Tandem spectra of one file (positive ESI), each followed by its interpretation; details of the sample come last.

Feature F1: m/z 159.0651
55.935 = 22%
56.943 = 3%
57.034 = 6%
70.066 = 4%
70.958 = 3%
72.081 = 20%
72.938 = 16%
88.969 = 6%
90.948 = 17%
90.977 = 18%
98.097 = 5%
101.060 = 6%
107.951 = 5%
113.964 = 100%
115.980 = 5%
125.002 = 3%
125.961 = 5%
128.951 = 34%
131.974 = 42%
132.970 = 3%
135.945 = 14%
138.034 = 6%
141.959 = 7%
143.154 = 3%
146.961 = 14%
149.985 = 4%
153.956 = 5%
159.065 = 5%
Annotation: Ion formula probably C7H11O4+. Possibly formed in the source. Some main peaks are unassigned, so the spectrum may be mixed. RT 171 s.

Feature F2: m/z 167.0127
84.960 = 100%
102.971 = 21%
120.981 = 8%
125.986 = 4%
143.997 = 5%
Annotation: Likely inorganic or metal-containing ion. Estimated probability 0.80. RT 173 s.

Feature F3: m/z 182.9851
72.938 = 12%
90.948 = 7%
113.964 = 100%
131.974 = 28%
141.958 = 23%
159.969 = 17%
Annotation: Likely inorganic or metal-containing ion. Estimated probability 0.80. RT 177 s.

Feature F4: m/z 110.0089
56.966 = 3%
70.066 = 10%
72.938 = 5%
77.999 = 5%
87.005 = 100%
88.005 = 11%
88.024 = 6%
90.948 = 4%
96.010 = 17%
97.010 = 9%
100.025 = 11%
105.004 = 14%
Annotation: Likely magnesium adduct ion: MgC3H4NO2+. Estimated probability 0.94. RT 171 s.

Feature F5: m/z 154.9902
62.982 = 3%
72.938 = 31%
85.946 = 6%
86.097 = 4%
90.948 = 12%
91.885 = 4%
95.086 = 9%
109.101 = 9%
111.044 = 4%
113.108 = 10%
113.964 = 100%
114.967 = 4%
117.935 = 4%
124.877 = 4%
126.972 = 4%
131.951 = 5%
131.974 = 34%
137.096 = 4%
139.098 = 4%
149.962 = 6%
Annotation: Likely inorganic or metal-containing ion. Estimated probability 0.80. RT 177 s.

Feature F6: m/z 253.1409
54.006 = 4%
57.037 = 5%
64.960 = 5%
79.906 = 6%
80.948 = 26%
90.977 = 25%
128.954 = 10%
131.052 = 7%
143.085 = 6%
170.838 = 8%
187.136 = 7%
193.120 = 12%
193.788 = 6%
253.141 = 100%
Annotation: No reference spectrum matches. No confident formula. Losses from the precursor: C2H4O2 to 193.120. RT 169 s.

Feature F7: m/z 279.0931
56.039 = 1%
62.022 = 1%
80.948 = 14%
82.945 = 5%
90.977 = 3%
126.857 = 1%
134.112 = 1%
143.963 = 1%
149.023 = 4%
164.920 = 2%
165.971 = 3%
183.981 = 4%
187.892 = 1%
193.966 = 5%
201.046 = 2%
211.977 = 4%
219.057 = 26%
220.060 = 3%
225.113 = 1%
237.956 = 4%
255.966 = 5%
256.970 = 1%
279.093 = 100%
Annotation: Ion formula C18H16OP+; adduct and structure open. A better scan would help confirm this. RT 178 s.

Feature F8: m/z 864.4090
64.938 = 7%
72.081 = 13% = C4H10N+
75.021 = 6%
86.097 = 73% = C5H12N+
118.086 = 19% = C5H12NO2+
120.081 = 27% = C8H10N+
129.102 = 8% = C6H13N2O+
136.108 = 7% = C4H14N3O2+
157.134 = 13% = C8H17N2O+
173.092 = 10% = C7H13N2O3+
175.108 = 23% = C7H15N2O3+
185.128 = 14% = C9H17N2O2+
201.087 = 20% = C8H13N2O4+
209.870 = 6%
233.164 = 15% = C14H21N2O+
235.107 = 100% = C12H15N2O3+
236.111 = 13%
247.108 = 9% = C13H15N2O3+
263.102 = 66% = C13H15N2O4+
271.141 = 8%
279.023 = 7%
283.103 = 13%
286.851 = 7%
289.151 = 10%
376.187 = 18% = C19H26N3O5+
572.568 = 7%
715.715 = 9%
811.159 = 9%
Annotation: C38H58N9O14+; most likely C38H57N9O14 as [M+H]+. No structure assigned. Estimated probability 0.75. RT 172 s.
Chance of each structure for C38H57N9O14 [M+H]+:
17% CC(C)CC(NC(=O)C(Cc1ccccc1)NC(=O)C(N)CC(=O)O)C(=O)NC(C)C(=O)NC(CCC(=O)O)C(=O)NCC(=O)NCC(=O)NCC(=O)NC(C(=O)O)C(C)C (in silico)
83% something else

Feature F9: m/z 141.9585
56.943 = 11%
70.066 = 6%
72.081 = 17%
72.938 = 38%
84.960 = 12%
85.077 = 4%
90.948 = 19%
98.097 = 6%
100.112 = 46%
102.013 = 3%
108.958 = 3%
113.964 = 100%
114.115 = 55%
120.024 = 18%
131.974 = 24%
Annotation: Likely inorganic or metal-containing ion. Estimated probability 0.80. RT 170 s.

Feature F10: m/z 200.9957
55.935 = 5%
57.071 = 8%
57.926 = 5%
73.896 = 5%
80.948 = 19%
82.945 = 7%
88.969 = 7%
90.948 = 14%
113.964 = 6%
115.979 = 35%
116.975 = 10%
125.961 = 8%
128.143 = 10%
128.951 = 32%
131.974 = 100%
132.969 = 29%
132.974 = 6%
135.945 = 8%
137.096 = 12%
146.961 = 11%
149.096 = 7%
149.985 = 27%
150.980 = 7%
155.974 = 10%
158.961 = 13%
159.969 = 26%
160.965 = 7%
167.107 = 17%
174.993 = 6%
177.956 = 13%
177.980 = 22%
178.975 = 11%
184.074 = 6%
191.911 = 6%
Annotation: Likely inorganic or metal-containing ion. Estimated probability 0.80. RT 175 s.

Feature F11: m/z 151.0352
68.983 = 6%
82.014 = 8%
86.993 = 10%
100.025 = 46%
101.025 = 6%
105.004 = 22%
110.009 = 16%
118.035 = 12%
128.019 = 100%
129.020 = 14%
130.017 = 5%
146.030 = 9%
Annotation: Likely magnesium adduct ion: MgC5H7N2O2+. Estimated probability 0.79. RT 177 s.

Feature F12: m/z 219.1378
82.945 = 32%
86.079 = 3%
90.977 = 69%
121.065 = 5% = C8H9O+ (loss of C6H10O)
135.044 = 4%
149.060 = 5% = C9H9O2+ (loss of C5H10)
163.075 = 15% = C10H11O2+ (loss of C4H8)
164.083 = 20% = C10H12O2+•
172.943 = 4%
177.091 = 100% = C11H13O2+ (loss of C3H6)
178.094 = 10%
191.106 = 4% = C12H15O2+ (loss of C2H4)
197.030 = 5%
219.138 = 58% = C14H19O2+ precursor
Annotation: C14H19O2+; most likely C14H18O2 as [M+H]+. No structure assigned. Estimated probability 0.74. RT 178 s.
Chance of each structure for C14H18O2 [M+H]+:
37% 2,2,7,7-tetramethyl-3,6-dihydrofuro[3,2-g][1]benzofuran, CC1(C)Cc2ccc3c(c2O1)OC(C)(C)C3
16% 2,2-dimethyl-7-(2-methylprop-2-enoxy)-3H-1-benzofuran, C=C(C)COc1cccc2c1OC(C)(C)C2
6% 3,8-dimethyl-2,3,4,7,8,9-hexahydropyrano[2,3-g]chromene, CC1COc2cc3c(cc2C1)OCC(C)C3
41% something else

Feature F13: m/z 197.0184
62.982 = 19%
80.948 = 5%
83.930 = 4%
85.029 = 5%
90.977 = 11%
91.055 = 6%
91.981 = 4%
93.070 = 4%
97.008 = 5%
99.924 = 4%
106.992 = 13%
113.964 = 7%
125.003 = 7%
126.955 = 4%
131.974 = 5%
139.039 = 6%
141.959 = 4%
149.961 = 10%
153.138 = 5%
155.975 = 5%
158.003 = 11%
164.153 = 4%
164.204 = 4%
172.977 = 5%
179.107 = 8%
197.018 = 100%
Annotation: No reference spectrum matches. No confident formula. RT 167 s.

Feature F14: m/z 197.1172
62.983 = 26%
67.039 = 6%
67.055 = 9% = C5H7+ (loss of C6H10O3)
74.097 = 26%
80.949 = 9%
90.977 = 13%
97.065 = 10% = C6H9O+ (loss of C5H8O2)
99.045 = 8% = C5H7O2+ (loss of C6H10O)
106.992 = 27%
107.086 = 26% = C8H11+ (loss of C3H6O3)
109.065 = 7% = C7H9O+ (loss of C4H8O2)
109.102 = 8% = C8H13+ (loss of C3H4O3)
111.985 = 10%
119.086 = 11% = C9H11+ (loss of C2H6O3)
125.003 = 38%
126.955 = 7%
129.979 = 10%
133.101 = 23% = C10H13+ (loss of CH2O2 + H2O)
134.104 = 7%
135.117 = 42% = C10H15+ (loss of CH2O3)
137.096 = 9% = C9H13O+ (loss of C2H4O2)
139.039 = 8% = C7H7O3+ (loss of C4H10)
139.076 = 9% = C8H11O2+ (loss of C3H6O)
141.915 = 8%
155.975 = 8%
158.003 = 26%
161.096 = 25% = C11H13O+ (loss of 2 H2O)
179.106 = 72% = C11H15O2+ (loss of H2O)
180.110 = 13%
197.117 = 100% = C11H17O3+ precursor
Annotation: [M+H]+ of C11H16O3, probably Loliolide, CC1(C)CC(O)CC2(C)OC(=O)C=C12. Estimated probability 0.74. RT 170 s.
Chance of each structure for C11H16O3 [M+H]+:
74% Loliolide, CC1(C)CC(O)CC2(C)OC(=O)C=C12
26% something else

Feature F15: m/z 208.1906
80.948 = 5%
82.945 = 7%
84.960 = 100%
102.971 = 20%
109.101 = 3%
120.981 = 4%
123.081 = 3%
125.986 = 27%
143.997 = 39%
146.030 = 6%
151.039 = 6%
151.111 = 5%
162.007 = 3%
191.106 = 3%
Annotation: Ion formula probably C10H26NO3+. Another ion of the same compound would help confirm this. Some main peaks are unassigned, so the spectrum may be mixed. RT 169 s.

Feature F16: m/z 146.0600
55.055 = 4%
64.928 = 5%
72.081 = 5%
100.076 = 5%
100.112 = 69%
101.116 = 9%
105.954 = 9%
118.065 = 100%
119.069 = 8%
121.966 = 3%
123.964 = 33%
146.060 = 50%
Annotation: Ion formula C9H8NO+; adduct and structure open. RT 173 s.

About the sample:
Organism or sample type: Homo sapiens
Instrument: Q Exactive
Study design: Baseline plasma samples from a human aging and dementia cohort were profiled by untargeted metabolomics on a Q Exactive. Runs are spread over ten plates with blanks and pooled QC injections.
Sample metadata: material: blood plasma
Dataset: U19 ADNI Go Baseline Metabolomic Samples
Tags: plasma
